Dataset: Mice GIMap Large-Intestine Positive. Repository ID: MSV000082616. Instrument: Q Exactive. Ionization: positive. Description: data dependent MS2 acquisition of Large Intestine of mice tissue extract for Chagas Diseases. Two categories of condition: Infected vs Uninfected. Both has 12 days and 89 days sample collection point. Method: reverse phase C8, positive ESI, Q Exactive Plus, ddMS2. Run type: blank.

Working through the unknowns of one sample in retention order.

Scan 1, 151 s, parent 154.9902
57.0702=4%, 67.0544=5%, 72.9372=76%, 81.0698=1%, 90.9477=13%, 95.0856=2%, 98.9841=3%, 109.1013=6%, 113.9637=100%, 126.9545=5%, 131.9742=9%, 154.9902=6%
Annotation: Reads as inorganic or metal-containing ion. (p = 0.80)

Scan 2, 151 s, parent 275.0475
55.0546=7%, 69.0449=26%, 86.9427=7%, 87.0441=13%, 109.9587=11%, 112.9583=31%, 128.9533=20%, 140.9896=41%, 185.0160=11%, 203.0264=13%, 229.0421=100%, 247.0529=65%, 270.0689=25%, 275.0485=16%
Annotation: Neutral losses: CO to 247.0529, CH2O2 to 229.0421. By mass alone: 69.0449 C3H5N2+, 55.0546 C4H7+.

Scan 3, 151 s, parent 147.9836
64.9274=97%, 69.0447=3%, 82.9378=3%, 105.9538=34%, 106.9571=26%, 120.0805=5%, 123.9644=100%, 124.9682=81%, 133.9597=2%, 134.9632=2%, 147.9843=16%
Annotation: Reads as inorganic or metal-containing ion. (p = 0.80)

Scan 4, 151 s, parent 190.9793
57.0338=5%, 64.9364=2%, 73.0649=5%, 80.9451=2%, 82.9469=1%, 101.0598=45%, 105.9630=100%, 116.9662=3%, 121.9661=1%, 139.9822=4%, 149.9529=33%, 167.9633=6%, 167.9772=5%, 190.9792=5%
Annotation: Reads as inorganic or metal-containing ion. (p = 0.80)

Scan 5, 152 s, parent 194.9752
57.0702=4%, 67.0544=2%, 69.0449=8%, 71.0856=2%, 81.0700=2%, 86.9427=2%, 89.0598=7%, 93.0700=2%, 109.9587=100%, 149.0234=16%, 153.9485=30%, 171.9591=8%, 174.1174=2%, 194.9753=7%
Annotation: Reads as inorganic or metal-containing ion. This scan alone may not settle the call. (p = 0.78)

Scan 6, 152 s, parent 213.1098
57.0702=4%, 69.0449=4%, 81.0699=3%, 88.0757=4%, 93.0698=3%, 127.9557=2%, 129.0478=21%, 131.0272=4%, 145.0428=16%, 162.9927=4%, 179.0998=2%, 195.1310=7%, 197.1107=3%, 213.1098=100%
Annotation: Best ion formula, uncertain: C9H18NaO4+. Another ion of the same compound would help confirm this.

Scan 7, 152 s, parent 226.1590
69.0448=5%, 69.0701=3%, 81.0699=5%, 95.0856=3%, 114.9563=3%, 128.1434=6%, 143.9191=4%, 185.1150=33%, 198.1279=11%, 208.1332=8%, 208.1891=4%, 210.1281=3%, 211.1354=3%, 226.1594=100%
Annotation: Neutral losses: C2H4 to 198.1279. By mass alone: 95.0856 C7H11+, 81.0699 C6H9+, 69.0701 C5H9+.

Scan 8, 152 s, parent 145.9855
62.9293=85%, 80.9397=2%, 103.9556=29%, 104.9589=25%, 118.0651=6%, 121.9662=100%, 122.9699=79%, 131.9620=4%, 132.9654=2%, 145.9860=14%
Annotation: Reads as inorganic or metal-containing ion. (p = 0.80)

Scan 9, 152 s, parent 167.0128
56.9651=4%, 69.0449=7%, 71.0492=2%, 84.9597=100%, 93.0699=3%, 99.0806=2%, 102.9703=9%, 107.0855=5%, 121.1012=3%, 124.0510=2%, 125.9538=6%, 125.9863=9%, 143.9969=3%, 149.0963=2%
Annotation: Probably not a sample metabolite as such: calcium adduct ion, CaC5H7N2O2+. (p = 0.76)

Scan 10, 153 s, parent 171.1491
55.0546=23% [C4H7+], 57.0702=100% [C4H9+], 72.0445=74% [C3H6NO+ (C6H13N lost)], 72.9371=32%, 83.0856=24% [C6H11+ (C3H8N2O lost)], 84.0444=28% [C4H6NO+ (C5H13N lost)], 89.0709=72% [C3H9N2O+ (C6H10 lost)], 116.9633=51%, 130.0500=18%, 134.9740=15%, 160.9743=22%, 160.9894=61%, 162.9899=81%, 171.1492=91% [C9H19N2O+ precursor]
Annotation: C9H19N2O+; most likely C9H18N2O as [M+H]+. No structure assigned. (p = 0.87)

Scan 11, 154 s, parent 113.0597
53.0025=3%, 62.9293=3%, 67.0545=2%, 69.0336=74% [C4H5O+ (C2H4O lost)], 69.0448=11%, 70.0288=22%, 70.0652=3%, 83.0604=14%, 90.0008=6%, 96.0080=15%, 96.0444=3%, 99.0062=2%, 103.9556=3%, 113.0596=100% [C6H9O2+ precursor]
Annotation: Composition C6H9O2+; not identified further. This scan alone may not settle the call. (p = 0.97).
Structure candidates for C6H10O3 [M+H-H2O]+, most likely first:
- (Hydroxyethyl)methacrylate, C=C(C)C(=O)OCCO, p=0.44
- none of these, p=0.56

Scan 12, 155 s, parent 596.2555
81.0699=14% [C6H9+], 105.0699=12% [C8H9+], 126.0220=75% [C2H8NO3S+], 157.1012=14% [C12H13+], 159.1172=16% [C12H15+], 183.1168=12% [C14H15+], 199.1483=13% [C15H19+], 208.0644=10% [C7H14NO4S+], 209.1323=20% [C16H17+], 227.1439=16% [C16H19O+], 319.2428=21% [C24H31+], 337.2528=40% [C24H33O+], 462.2674=100%, 480.2778=16%
Annotation: Best ion formula, uncertain: C26H46NO10S2+. Likely class: Steroids and steroid derivatives. (p = 0.90)

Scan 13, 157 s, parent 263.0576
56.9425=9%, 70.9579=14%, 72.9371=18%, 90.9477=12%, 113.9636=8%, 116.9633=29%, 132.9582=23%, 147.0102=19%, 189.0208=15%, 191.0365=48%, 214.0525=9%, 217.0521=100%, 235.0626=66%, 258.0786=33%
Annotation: Probably not a sample metabolite as such: iron adduct ion, FeC9H19O5+. (p = 0.91)

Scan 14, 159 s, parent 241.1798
55.0546=58% [C4H7+], 57.0702=98% [C4H9+], 67.0544=64% [C5H7+], 69.0448=90%, 69.0700=75% [C5H9+], 79.0543=54% [C6H7+], 81.0699=95% [C6H9+], 83.0855=48% [C6H11+], 85.0648=52% [C5H9O+], 93.0700=64% [C7H9+], 95.0856=94% [C7H11+], 107.0856=47% [C8H11+], 121.1012=68% [C9H13+], 223.1685=100% [C14H23O2+ (H2O lost)]
Annotation: Composition C14H25O3+; not identified further. This scan alone may not settle the call. (p = 0.94)

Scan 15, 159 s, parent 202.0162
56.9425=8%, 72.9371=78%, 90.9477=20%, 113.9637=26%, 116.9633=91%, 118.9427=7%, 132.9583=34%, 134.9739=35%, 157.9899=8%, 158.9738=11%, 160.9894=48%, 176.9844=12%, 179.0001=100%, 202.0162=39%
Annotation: Reads as inorganic or metal-containing ion. (p = 0.80)

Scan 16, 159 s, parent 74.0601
56.0498=51% [C3H6N+ (H2O lost)], 57.0338=29% [C3H5O+ (NH3 lost)], 57.0702=6%, 70.0652=1%, 74.0601=100% [C3H8NO+ precursor]
Annotation: [M+H]+ of C3H7NO; best candidate, uncertain: Aminoacetone, CC(=O)CN. (p = 0.52).
Structure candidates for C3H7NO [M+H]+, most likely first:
- Aminoacetone, CC(=O)CN, p=0.52
- none of these, p=0.48

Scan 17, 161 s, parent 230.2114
55.0546=58% [C4H7+], 57.0702=33% [C4H9+], 69.0700=94% [C5H9+], 81.0700=38% [C6H9+], 83.0856=56% [C6H11+], 95.0856=39% [C7H11+], 97.1012=38% [C7H13+], 121.1011=30% [C9H13+], 130.9790=29%, 177.1639=55% [C13H21+ (2 H2O + NH3 lost)], 184.2060=100% [C12H26N+ (CH2O2 lost)], 195.1746=41% [C13H23O+ (H2O + NH3 lost)], 212.1649=81%, 230.2121=35% [C13H28NO2+ precursor]
Annotation: C13H28NO2+; most likely C13H27NO2 as [M+H]+. No structure assigned. Likely class: Fatty Acyls. (p = 0.77).
Structure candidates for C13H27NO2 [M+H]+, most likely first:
- NC(=O)CCCCCCCCCCCCO (in silico), p=0.07
- 13-amino-tridecanoic acid, NCCCCCCCCCCCCC(=O)O, p=0.05
- 12-aminotridecanoic acid, CC(N)CCCCCCCCCCC(=O)O, p=0.05
- none of these, p=0.83

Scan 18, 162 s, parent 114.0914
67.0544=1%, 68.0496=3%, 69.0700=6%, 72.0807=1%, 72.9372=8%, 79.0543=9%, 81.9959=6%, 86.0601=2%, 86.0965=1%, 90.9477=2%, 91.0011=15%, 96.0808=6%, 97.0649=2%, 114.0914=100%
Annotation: Composition C6H12NO+; not identified further.

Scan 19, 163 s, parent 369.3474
56.0498=11% [C3H6N+], 67.0544=9% [C5H7+], 69.0700=20% [C5H9+], 81.0699=12% [C6H9+], 83.0855=9% [C6H11+], 95.0855=13% [C7H11+], 128.1433=73% [C8H18N+], 142.1590=58% [C9H20N+], 196.1696=100% [C12H22NO+], 210.1853=46% [C13H24NO+], 213.1962=65% [C12H25N2O+], 227.2117=28% [C13H27N2O+], 242.2114=9% [C14H28NO2+], 369.3475=39% [C22H45N2O2+ precursor]
Annotation: Best ion formula, uncertain: C22H45N2O2+. (p = 0.88)

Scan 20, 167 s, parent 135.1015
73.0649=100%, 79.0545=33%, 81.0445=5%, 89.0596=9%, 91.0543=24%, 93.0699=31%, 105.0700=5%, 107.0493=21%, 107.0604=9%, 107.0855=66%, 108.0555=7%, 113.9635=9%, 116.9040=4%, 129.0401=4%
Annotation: [M+H]+ of C6H14O3; best candidate, uncertain: 2-(2-Ethoxyethoxy)ethanol, CCOCCOCCO.

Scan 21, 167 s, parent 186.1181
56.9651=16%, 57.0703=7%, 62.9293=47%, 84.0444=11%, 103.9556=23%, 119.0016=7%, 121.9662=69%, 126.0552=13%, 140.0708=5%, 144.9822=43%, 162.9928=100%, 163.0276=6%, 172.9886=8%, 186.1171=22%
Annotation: No confident match or formula.

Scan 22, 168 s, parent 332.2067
55.0545=23% [C4H7+], 57.0703=49% [C4H9+], 67.0543=80% [C5H7+], 69.0449=96%, 69.0699=29% [C5H9+], 81.0699=100% [C6H9+], 91.0545=25% [C7H7+], 93.0696=43% [C7H9+], 95.0856=67% [C7H11+], 107.0854=21% [C8H11+], 119.0856=21% [C9H11+], 273.0812=21%, 291.0939=23%, 309.1046=48%
Annotation: Best ion formula, uncertain: C16H30NO6+. (p = 0.83)

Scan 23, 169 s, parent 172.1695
57.0702=11% [C4H9+], 62.9293=5%, 69.0700=2% [C5H9+], 71.0856=3% [C5H11+], 74.0601=7% [C3H8NO+ (C7H14 lost)], 88.0757=24% [C4H10NO+ (C6H12 lost)], 102.0914=12% [C5H12NO+ (C5H10 lost)], 116.1070=4% [C6H14NO+ (C4H8 lost)], 130.9665=4%, 148.9772=32%, 158.9728=2%, 162.9901=2%, 164.9852=1%, 172.1695=100% [C10H22NO+ precursor]
Annotation: C10H22NO+; most likely C10H21NO as [M+H]+. No structure assigned. (p = 0.97).
Structure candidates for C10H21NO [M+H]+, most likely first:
- Decanamide, CCCCCCCCCC(N)=O, p=0.49
- none of these, p=0.51

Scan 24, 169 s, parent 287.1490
57.0702=3%, 67.0545=2%, 69.0336=15% [C4H5O+], 69.0700=3%, 81.0699=4%, 93.0701=2%, 95.0855=4%, 109.1013=2%, 113.0597=100% [C6H9O2+], 121.1012=2%, 146.1175=2%, 160.0992=2%, 201.1022=3%, 251.2006=2%
Annotation: Tentatively C=C(C)C(=O)OCCOCCOCCOC(=O)C(=C)C or a related isomer (C14H22O6, [M+H]+). (p = 0.50).
Structure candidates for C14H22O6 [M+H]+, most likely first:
- C=C(C)C(=O)OCCOCCOCCOC(=O)C(=C)C, p=0.39
- none of these, p=0.61

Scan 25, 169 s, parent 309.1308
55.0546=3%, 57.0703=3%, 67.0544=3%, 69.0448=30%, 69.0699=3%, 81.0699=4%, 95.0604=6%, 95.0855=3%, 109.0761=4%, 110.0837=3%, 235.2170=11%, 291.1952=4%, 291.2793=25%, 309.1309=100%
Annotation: Best ion formula, uncertain: C14H22NaO6+. Another ion of the same compound would help confirm this.

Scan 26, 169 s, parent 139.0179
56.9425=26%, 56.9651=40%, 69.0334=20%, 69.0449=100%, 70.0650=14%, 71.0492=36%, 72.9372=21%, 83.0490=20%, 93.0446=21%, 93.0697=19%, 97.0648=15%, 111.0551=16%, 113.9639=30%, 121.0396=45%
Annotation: By mass alone: 93.0446 C5H5N2+.

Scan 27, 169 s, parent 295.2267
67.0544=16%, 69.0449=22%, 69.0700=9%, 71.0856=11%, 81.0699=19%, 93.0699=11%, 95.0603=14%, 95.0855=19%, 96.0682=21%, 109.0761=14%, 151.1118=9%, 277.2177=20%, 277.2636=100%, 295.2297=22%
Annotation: C18H31O3+; most likely C18H30O3 as [M+H]+. No structure assigned.

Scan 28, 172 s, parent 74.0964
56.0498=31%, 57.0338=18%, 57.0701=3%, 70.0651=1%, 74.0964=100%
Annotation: Best ion formula, uncertain: C4H12N+.

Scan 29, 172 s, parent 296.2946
55.0545=8% [C4H7+], 57.0702=13% [C4H9+], 67.0544=9% [C5H7+], 69.0449=7%, 69.0700=9% [C5H9+], 81.0700=13% [C6H9+], 83.0857=7% [C6H11+], 93.0700=6% [C7H9+], 95.0856=10% [C7H11+], 109.1011=6% [C8H13+], 198.2217=8% [C13H28N+ (C6H10O lost)], 278.2200=10%, 278.2690=8%, 296.2962=100% [C19H38NO+ precursor]
Annotation: C19H38NO+; most likely C19H37NO as [M+H]+. No structure assigned. This scan alone may not settle the call. (p = 0.75)
